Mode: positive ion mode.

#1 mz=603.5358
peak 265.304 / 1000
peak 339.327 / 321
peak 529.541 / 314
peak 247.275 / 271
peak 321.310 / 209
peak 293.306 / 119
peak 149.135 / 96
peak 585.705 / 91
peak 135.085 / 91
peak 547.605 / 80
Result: Best ion formula, uncertain: C39H71O4+. Some main peaks are unassigned, so the spectrum may be mixed. Elutes at 1411 s.

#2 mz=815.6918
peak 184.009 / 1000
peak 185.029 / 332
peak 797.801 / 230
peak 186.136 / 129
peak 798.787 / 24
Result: Best ion formula, uncertain: C47H94N2O6P+. What was isolated is the M+2 isotope of that ion. Elutes at 1412 s.

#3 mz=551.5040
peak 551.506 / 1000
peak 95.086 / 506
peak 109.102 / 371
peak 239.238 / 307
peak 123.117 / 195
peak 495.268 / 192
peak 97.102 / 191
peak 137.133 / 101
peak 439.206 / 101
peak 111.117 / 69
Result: The ion is C35H67O4+. Likely class: Glycerolipids. Elutes at 1413 s.
Fragment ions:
m/z 551.506 C35H67O4+ precursor
m/z 239.238 C16H31O+
m/z 137.133 C10H17+
m/z 123.117 C9H15+
m/z 111.117 C8H15+
m/z 109.102 C8H13+
m/z 97.102 C7H13+
m/z 95.086 C7H11+

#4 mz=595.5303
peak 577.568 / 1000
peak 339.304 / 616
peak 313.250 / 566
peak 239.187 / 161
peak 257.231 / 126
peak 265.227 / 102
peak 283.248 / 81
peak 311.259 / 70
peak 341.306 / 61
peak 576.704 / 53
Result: Best ion formula, uncertain: C37H71O5+. This ion alone may not settle the call. Some main peaks are unassigned, so the spectrum may be mixed. Elutes at 1414 s.

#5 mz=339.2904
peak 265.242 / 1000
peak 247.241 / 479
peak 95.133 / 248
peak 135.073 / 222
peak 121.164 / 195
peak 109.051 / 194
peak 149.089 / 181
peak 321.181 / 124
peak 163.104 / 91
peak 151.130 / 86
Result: The ion is C21H39O3+. A better scan would help confirm this. Some main peaks are unassigned, so the spectrum may be mixed. Elutes at 1417 s.

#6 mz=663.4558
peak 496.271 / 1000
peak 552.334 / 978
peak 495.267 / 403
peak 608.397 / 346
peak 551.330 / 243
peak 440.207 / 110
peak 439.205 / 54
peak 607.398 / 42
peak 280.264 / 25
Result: [M+H]+ of C42H63O4P, probably Tris(2,4-di-tert-butylphenyl)phosphate, CC(C)(C)c1ccc(OP(=O)(Oc2ccc(C(C)(C)C)cc2C(C)(C)C)Oc2ccc(C(C)(C)C)cc2C(C)(C)C)c(C(C)(C)C)c1. Elutes at 1417 s.

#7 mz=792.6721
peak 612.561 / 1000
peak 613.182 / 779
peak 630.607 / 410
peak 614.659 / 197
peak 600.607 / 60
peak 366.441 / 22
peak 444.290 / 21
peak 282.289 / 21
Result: Probably HexCer 42:2;O2, C48H91NO8, as [M+H-H2O]+. A better scan would help confirm this. Elutes at 1418 s.
Fragment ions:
m/z 630.607 C38H80NO5+
m/z 612.561 C37H74NO5+

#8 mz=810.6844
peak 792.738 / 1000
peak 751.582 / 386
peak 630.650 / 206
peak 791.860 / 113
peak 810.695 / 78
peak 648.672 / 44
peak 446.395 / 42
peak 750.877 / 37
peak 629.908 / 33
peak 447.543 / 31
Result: Best ion formula, uncertain: C48H92NO8+. Some main peaks are unassigned, so the spectrum may be mixed. Elutes at 1420 s.

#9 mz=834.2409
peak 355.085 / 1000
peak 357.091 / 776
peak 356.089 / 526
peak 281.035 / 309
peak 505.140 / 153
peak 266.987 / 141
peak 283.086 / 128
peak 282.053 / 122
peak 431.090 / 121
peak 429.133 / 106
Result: Reads as siloxane background ion. A better scan would help confirm this. Elutes at 1421 s.

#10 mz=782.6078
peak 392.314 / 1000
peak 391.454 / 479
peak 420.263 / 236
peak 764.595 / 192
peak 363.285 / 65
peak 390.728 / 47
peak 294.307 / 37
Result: Best ion formula, uncertain: C45H85NO7P+. Elutes at 1423 s.

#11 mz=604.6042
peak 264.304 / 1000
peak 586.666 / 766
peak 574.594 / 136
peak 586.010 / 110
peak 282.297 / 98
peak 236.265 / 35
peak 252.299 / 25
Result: Best ion formula, uncertain: C40H78NO2+. A better scan would help confirm this. Some main peaks are unassigned, so the spectrum may be mixed. Elutes at 1425 s.

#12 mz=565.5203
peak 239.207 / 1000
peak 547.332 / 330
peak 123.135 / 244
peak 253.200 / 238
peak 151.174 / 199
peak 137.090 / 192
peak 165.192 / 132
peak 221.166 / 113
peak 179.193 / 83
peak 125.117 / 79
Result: The ion is C36H69O4+. A better scan would help confirm this. Some main peaks are unassigned, so the spectrum may be mixed. Elutes at 1426 s.

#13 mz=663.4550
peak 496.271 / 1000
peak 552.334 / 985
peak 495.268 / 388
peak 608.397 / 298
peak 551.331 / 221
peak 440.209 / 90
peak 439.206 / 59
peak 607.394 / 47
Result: [M+H]+ of C42H63O4P, probably Tris(2,4-di-tert-butylphenyl)phosphate, CC(C)(C)c1ccc(OP(=O)(Oc2ccc(C(C)(C)C)cc2C(C)(C)C)Oc2ccc(C(C)(C)C)cc2C(C)(C)C)c(C(C)(C)C)c1. Elutes at 1429 s.

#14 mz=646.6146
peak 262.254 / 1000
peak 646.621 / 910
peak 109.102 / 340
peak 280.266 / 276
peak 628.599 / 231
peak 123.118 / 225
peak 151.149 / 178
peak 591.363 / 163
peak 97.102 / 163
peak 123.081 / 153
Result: Ranked ion formulas (unconfirmed): C42H80NO3+, score 0.66. If C42H80NO3+: assigned ions: 280.266 C18H34NO+, 262.254 C18H32N+, 151.149 C11H19+, 123.118 C9H15+, 123.081 C8H11O+, 109.102 C8H13+, 97.102 C7H13+. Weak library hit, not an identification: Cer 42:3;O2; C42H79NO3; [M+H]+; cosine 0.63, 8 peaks. Elutes at 1430 s.

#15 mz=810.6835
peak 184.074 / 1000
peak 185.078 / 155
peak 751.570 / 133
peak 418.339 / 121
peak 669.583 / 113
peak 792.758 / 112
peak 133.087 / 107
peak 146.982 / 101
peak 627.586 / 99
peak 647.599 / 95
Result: Small ions: 133.087 C6H13O3+. No confident formula. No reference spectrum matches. Elutes at 1430 s.

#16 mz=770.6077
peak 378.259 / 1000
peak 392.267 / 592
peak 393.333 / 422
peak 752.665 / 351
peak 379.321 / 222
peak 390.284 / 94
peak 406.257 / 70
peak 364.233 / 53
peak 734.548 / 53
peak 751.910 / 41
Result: Best ion formula, uncertain: C44H85NO7P+. Elutes at 1431 s.

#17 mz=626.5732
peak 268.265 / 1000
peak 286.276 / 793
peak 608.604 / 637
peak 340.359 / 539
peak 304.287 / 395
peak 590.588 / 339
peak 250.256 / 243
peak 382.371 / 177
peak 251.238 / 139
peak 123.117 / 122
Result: Probably Cer 38:1;O4, C38H75NO5, as [M+H]+. Elutes at 1431 s.
Fragment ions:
m/z 382.371 C24H48NO2+
m/z 340.359 C22H46NO+
m/z 304.287 C17H38NO3+
m/z 286.276 C17H36NO2+
m/z 268.265 C17H34NO+
m/z 251.238 C17H31O+
m/z 123.117 C9H15+

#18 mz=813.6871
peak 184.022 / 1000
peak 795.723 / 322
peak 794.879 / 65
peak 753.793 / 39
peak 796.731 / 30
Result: Best ion formula, uncertain: C47H94N2O6P+. A better scan would help confirm this. Elutes at 1432 s.

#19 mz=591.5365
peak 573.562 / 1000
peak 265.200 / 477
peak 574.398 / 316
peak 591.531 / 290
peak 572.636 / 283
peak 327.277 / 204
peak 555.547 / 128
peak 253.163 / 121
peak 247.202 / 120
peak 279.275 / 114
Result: The ion is C38H71O4+. A better scan would help confirm this. Some main peaks are unassigned, so the spectrum may be mixed. Elutes at 1432 s.

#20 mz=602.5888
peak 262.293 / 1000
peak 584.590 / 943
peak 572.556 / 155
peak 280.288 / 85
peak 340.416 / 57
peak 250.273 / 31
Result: The ion is C40H76NO2+. A better scan would help confirm this. Some main peaks are unassigned, so the spectrum may be mixed. Elutes at 1434 s.

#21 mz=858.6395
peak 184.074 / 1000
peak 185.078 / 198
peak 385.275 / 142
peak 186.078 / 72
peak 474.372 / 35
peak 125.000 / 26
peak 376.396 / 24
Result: The ion is C51H89NO7P+. A better scan would help confirm this. Elutes at 1434 s.
Fragment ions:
m/z 385.275 C25H37O3+
m/z 184.074 C5H15NO4P+

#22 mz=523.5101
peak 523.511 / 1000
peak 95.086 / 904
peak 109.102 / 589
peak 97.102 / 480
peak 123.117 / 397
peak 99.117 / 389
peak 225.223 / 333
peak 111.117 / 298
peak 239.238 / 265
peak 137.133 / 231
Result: Best ion formula, uncertain: C34H67O3+. This ion alone may not settle the call. Elutes at 1436 s.
Fragment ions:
m/z 523.511 C34H67O3+ precursor
m/z 239.238 C16H31O+
m/z 225.223 C15H29O+
m/z 137.133 C10H17+
m/z 123.117 C9H15+
m/z 111.117 C8H15+
m/z 109.102 C8H13+
m/z 99.117 C7H15+
m/z 97.102 C7H13+
m/z 95.086 C7H11+

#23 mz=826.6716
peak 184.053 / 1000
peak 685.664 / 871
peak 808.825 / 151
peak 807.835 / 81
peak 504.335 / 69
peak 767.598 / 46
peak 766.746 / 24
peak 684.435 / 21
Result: Likely formula C48H92NO7P ([M+H]+, ion C48H93NO7P+). Likely class: Glycerophospholipids. A better scan would help confirm this. Elutes at 1436 s.
Fragment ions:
m/z 767.598 C45H84O7P+ (loss of C3H9N)
m/z 685.664 C43H90O3P+

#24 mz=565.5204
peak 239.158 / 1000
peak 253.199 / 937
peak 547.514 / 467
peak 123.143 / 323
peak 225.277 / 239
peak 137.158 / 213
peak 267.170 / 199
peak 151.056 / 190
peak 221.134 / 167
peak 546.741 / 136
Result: Best ion formula, uncertain: C36H69O4+. Some main peaks are unassigned, so the spectrum may be mixed. Elutes at 1437 s.

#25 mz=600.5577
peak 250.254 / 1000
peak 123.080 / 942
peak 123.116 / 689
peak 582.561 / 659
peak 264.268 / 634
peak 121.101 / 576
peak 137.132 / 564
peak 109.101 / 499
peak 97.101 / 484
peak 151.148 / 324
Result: Best ion formula, uncertain: C36H74NO5+. Elutes at 1437 s.
Fragment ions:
m/z 250.254 C17H32N+
m/z 151.148 C11H19+
m/z 137.132 C10H17+
m/z 123.116 C9H15+
m/z 123.080 C8H11O+
m/z 121.101 C9H13+
m/z 109.101 C8H13+
m/z 97.101 C7H13+

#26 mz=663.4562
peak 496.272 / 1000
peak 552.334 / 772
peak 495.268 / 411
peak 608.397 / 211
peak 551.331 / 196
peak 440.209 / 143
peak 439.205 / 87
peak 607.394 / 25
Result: [M+H]+ of C42H63O4P, probably Tris(2,4-di-tert-butylphenyl)phosphate, CC(C)(C)c1ccc(OP(=O)(Oc2ccc(C(C)(C)C)cc2C(C)(C)C)Oc2ccc(C(C)(C)C)cc2C(C)(C)C)c(C(C)(C)C)c1. Elutes at 1438 s.

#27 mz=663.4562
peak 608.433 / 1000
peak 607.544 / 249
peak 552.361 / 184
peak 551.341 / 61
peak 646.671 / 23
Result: The ion is C42H64O4P+. A better scan would help confirm this. Elutes at 1439 s.

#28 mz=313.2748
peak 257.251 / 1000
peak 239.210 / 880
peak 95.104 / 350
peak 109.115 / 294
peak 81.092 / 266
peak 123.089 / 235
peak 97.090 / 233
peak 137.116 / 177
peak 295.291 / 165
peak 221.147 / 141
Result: The ion is C19H37O3+. A better scan would help confirm this. Some main peaks are unassigned, so the spectrum may be mixed. Elutes at 1439 s.

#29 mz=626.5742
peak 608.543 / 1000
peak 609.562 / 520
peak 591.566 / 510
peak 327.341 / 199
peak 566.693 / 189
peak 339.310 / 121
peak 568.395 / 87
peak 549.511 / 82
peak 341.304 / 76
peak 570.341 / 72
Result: Best ion formula, uncertain: C38H76NO5+. A better scan would help confirm this. Elutes at 1440 s.

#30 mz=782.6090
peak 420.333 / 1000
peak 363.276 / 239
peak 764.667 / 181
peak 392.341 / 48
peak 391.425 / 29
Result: Best ion formula, uncertain: C45H85NO7P+. Elutes at 1440 s.

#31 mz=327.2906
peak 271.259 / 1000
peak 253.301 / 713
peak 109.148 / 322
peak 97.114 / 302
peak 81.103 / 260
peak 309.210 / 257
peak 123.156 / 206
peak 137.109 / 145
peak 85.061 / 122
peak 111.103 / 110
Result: The ion is C20H39O3+. A better scan would help confirm this. Some main peaks are unassigned, so the spectrum may be mixed. Elutes at 1441 s.

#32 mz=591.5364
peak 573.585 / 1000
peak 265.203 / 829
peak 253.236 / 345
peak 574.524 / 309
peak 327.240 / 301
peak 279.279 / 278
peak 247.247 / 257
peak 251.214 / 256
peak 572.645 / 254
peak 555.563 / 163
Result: The ion is C38H71O4+. A better scan would help confirm this. Some main peaks are unassigned, so the spectrum may be mixed. Elutes at 1443 s.

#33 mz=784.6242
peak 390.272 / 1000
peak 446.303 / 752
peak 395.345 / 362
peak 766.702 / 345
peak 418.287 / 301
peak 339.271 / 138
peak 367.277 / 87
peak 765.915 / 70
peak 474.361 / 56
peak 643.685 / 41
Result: Best ion formula, uncertain: C45H87NO7P+. Elutes at 1446 s.

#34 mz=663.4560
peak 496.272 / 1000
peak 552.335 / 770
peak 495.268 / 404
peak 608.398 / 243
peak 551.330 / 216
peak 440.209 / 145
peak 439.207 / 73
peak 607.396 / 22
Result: [M+H]+ of C42H63O4P, probably Tris(2,4-di-tert-butylphenyl)phosphate, CC(C)(C)c1ccc(OP(=O)(Oc2ccc(C(C)(C)C)cc2C(C)(C)C)Oc2ccc(C(C)(C)C)cc2C(C)(C)C)c(C(C)(C)C)c1. Elutes at 1447 s.

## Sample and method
Source: Homo sapiens
Mass spectrometer: LTQ Orbitrap Velos
Strain: HEK293T-ACE2
Material: cells
Time: 24 h
Treatment: mock infection
Title: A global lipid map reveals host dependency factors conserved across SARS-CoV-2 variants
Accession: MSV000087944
